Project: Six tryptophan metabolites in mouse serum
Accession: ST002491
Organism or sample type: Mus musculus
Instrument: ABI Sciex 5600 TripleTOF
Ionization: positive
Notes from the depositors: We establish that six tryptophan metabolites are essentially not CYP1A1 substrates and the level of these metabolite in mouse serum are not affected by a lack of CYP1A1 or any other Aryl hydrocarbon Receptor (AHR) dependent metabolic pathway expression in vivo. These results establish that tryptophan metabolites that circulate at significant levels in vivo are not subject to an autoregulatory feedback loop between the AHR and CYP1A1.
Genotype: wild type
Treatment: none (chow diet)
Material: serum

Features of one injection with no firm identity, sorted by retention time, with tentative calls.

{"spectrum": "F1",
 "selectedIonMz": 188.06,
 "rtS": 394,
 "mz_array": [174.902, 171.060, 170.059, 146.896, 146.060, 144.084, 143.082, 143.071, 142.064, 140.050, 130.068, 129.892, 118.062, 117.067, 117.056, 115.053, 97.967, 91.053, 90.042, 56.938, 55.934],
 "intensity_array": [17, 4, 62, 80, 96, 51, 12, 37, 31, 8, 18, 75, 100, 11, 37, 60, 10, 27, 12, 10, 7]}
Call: Likely inorganic or metal-containing ion. This scan alone may not settle the call.

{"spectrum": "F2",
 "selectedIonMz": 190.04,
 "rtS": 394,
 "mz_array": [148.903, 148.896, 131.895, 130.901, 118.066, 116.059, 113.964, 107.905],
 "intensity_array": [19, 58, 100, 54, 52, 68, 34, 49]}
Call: Likely inorganic or metal-containing ion. This scan alone may not settle the call.

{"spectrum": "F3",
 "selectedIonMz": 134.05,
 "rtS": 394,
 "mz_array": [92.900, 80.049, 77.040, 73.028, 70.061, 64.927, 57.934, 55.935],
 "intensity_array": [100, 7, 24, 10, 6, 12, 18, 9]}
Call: Likely inorganic or metal-containing ion.

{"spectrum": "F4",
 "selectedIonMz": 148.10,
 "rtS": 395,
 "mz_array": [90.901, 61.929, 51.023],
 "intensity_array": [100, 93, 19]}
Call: Likely inorganic or metal-containing ion. This scan alone may not settle the call.

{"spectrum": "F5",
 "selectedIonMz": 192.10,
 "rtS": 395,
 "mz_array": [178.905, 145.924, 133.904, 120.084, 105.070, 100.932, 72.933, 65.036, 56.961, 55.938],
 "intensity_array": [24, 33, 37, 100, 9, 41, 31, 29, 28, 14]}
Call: Likely inorganic or metal-containing ion. This scan alone may not settle the call.

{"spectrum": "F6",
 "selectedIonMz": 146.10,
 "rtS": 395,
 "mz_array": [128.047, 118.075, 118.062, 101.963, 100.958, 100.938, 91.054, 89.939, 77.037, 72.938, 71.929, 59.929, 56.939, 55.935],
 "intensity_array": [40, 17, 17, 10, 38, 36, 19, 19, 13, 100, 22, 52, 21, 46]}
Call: Likely inorganic or metal-containing ion. This scan alone may not settle the call.

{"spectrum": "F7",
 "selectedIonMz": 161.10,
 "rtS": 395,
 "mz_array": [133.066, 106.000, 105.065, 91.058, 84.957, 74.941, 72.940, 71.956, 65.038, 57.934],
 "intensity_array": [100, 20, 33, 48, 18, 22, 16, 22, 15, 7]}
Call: Likely inorganic or metal-containing ion. This scan alone may not settle the call.

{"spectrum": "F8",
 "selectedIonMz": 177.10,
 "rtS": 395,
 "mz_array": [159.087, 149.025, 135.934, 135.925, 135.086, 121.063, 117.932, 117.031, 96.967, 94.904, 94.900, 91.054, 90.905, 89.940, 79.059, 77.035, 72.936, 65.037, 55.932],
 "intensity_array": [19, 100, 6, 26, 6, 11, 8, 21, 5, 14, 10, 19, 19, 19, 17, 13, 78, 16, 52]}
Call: Likely inorganic or metal-containing ion. This scan alone may not settle the call.

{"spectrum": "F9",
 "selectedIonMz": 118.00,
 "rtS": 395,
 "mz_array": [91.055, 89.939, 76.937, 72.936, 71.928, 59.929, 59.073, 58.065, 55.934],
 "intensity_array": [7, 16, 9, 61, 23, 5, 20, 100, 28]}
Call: Likely inorganic or metal-containing ion.

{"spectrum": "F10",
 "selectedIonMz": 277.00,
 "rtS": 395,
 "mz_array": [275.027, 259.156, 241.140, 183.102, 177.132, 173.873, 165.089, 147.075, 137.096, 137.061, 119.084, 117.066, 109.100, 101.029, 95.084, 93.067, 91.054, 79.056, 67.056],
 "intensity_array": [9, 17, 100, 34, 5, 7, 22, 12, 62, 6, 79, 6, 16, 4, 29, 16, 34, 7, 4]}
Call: Likely inorganic or metal-containing ion. This scan alone may not settle the call.

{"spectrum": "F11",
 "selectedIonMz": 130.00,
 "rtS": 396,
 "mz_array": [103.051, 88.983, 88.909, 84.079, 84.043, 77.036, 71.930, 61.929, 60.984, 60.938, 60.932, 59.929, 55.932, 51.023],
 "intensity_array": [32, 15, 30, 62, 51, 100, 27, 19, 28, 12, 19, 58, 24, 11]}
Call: Likely inorganic or metal-containing ion. This scan alone may not settle the call.

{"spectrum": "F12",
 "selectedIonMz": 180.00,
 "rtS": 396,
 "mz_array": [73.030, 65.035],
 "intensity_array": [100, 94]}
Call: Likely inorganic or metal-containing ion. This scan alone may not settle the call.

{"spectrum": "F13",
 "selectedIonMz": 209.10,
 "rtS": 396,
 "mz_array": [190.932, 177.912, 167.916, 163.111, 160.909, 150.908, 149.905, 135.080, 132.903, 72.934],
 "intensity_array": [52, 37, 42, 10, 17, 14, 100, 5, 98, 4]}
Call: Likely inorganic or metal-containing ion.

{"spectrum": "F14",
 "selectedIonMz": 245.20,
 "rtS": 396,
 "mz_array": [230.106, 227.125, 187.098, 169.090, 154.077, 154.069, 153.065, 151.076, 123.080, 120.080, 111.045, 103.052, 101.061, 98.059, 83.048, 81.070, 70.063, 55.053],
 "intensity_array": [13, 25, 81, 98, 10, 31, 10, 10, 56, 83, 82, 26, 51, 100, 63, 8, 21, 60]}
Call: Likely inorganic or metal-containing ion. This scan alone may not settle the call.

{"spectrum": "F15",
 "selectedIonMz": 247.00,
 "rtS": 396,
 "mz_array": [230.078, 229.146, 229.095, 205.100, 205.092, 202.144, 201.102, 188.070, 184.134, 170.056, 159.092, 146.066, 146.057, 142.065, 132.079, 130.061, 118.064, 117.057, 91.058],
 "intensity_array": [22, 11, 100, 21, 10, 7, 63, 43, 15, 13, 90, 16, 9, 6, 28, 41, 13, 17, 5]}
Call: No confident match or formula.

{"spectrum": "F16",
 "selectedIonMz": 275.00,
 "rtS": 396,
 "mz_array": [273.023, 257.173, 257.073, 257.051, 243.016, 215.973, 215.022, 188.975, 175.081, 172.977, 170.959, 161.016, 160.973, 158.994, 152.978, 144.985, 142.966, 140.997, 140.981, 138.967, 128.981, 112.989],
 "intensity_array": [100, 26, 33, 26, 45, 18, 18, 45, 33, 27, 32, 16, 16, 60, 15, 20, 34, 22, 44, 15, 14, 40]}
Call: Likely inorganic or metal-containing ion. This scan alone may not settle the call.

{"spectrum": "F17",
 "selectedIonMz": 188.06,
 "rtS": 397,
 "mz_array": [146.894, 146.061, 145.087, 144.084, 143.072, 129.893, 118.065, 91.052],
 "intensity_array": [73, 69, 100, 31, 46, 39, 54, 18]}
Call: Likely inorganic or metal-containing ion. This scan alone may not settle the call.

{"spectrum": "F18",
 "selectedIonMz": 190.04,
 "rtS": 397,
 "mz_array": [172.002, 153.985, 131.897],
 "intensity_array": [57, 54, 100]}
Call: Likely inorganic or metal-containing ion. This scan alone may not settle the call.

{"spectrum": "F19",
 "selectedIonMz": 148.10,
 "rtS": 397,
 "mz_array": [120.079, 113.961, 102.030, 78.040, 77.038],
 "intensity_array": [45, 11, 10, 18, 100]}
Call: Likely inorganic or metal-containing ion. This scan alone may not settle the call.

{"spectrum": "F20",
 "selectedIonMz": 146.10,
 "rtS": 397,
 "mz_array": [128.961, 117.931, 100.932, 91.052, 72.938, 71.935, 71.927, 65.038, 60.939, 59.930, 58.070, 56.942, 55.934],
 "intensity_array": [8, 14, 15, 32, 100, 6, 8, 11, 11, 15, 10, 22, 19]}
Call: Likely inorganic or metal-containing ion.

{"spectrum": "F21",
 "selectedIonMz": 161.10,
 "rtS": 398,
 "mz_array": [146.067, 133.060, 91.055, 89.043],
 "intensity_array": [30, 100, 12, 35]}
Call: Likely inorganic or metal-containing ion. This scan alone may not settle the call.

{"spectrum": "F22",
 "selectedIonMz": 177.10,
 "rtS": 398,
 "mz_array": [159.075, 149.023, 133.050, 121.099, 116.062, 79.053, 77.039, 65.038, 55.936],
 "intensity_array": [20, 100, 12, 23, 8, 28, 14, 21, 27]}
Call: Likely inorganic or metal-containing ion. This scan alone may not settle the call.
